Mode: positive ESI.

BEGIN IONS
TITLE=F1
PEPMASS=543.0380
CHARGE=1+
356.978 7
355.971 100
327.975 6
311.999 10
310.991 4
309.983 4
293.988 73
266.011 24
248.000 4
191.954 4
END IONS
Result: Reads as inorganic or metal-containing ion. Confidence 0.80. Retention 445 s.

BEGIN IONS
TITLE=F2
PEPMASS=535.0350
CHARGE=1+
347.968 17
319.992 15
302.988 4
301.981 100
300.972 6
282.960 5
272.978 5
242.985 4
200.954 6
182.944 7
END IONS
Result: Reads as inorganic or metal-containing ion. Confidence 0.80. Retention 617 s.

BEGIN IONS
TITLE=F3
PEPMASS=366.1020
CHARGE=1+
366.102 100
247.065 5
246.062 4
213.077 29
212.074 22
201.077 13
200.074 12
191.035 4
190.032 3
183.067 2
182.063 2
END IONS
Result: Ion C18H16N5O2S+, likely [M+H]+ of C18H15N5O2S; structure open. Confidence 0.70. Retention 650 s.
Fragment ions: 183.067 C10H7N4+; 190.032 C10H8NOS+; 201.077 C10H9N4O+; 213.077 C11H9N4O+; 247.065 C11H11N4OS+; 366.102 C18H16N5O2S+ precursor

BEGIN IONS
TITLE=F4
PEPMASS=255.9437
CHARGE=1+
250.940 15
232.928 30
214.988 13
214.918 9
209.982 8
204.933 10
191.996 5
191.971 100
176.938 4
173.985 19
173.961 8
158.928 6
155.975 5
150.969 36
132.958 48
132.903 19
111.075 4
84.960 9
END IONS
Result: Reads as inorganic or metal-containing ion. Confidence 0.80. Retention 909 s.

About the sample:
MS platform: Q Exactive
Preparation in this study: Siderophore standard mixtures with or without mixed metal addition, measured at pH 2 and pH 8 on a Q Exactive; QC, blank and wash runs included.
Study design: A standard mixture of siderophores was infused with a mixture of metals (Zn, Fe, Cu, Co, Ni, Mn) to study metal binding. Runs compare metal addition at 50 and 100 concentration versus no added metal, at acidic and basic pH.
Material: siderophore standard mixture
Dose: 0
Setting: pH 8
Run type: standard
Treatment: no metal added
Dataset: Siderophore Standard Mixture with mixed metal additions (Cu,Zn,Fe,Ni,Co,Mn)
Tags: metal addition, siderophore, ionophore, copper, iron, zinc
